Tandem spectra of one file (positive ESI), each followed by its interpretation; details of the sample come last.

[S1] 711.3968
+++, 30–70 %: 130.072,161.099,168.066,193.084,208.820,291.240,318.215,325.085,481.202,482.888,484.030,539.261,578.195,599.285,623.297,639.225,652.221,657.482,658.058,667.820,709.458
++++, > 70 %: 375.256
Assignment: Best ion formula, uncertain: C36H56N4NaO9+. Another ion of the same compound would help confirm this. Estimated probability 0.53. Retention time: 6.5 min.
Annotated peaks: 168.066 C8H10NO3+; 481.202 C23H30N4NaO6+; 623.297 C32H44N2NaO9+ (loss of C4H12N2)

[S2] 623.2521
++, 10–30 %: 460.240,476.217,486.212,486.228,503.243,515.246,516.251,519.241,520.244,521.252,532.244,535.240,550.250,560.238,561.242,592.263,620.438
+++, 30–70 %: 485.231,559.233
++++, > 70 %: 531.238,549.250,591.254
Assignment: Best ion formula, uncertain: C35H35N4O7+. The call may need more than this one scan. Retention time: 8.6 min.

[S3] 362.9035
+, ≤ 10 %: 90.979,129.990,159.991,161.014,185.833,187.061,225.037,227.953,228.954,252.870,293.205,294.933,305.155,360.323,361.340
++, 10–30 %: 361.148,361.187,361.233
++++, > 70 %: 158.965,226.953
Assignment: Likely inorganic or metal-containing ion. Estimated probability 0.80. Retention time: 10.9 min.

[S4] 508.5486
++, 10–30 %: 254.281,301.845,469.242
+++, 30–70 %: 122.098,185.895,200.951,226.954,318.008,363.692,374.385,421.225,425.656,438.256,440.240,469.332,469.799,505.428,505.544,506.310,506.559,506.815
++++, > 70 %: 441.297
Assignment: Best ion formula, uncertain: C34H70NO+. This scan alone may not settle the call. Retention time: 11.3 min.

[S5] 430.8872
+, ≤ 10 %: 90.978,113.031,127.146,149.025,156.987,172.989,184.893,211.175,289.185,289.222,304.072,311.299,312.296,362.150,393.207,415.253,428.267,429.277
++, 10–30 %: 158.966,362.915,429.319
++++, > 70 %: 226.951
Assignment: Likely inorganic or metal-containing ion. This scan alone may not settle the call. Estimated probability 0.61. Retention time: 11.3 min.

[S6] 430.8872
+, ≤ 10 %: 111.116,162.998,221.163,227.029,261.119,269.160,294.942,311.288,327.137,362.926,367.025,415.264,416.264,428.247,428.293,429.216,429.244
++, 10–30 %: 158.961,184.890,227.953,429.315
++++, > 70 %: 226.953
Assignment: Likely inorganic or metal-containing ion. This scan alone may not settle the call. Estimated probability 0.58. Retention time: 11.8 min.

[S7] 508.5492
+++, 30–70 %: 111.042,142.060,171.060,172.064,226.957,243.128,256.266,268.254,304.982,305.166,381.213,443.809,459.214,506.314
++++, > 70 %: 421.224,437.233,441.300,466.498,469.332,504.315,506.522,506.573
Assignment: Best ion formula, uncertain: C34H70NO+. This scan alone may not settle the call. Retention time: 11.9 min.

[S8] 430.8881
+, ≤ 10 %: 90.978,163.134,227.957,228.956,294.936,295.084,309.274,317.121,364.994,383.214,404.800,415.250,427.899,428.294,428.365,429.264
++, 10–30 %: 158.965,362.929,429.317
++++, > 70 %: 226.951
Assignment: Likely inorganic or metal-containing ion. Estimated probability 0.80. Retention time: 12.4 min.

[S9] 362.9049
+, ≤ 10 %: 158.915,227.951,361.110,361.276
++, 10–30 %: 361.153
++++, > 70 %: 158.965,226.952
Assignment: Likely inorganic or metal-containing ion. Estimated probability 0.80. Retention time: 12.4 min.

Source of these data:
Source: Cyanobacteria
MS platform: maXis
Study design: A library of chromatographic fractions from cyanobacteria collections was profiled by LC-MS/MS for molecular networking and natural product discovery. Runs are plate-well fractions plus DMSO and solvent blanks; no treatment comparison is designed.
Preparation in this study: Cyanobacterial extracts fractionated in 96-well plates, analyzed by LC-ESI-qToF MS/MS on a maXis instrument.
Method: LC-ESI-qToF MS/MS, maXis
Project: Cyanobacteria
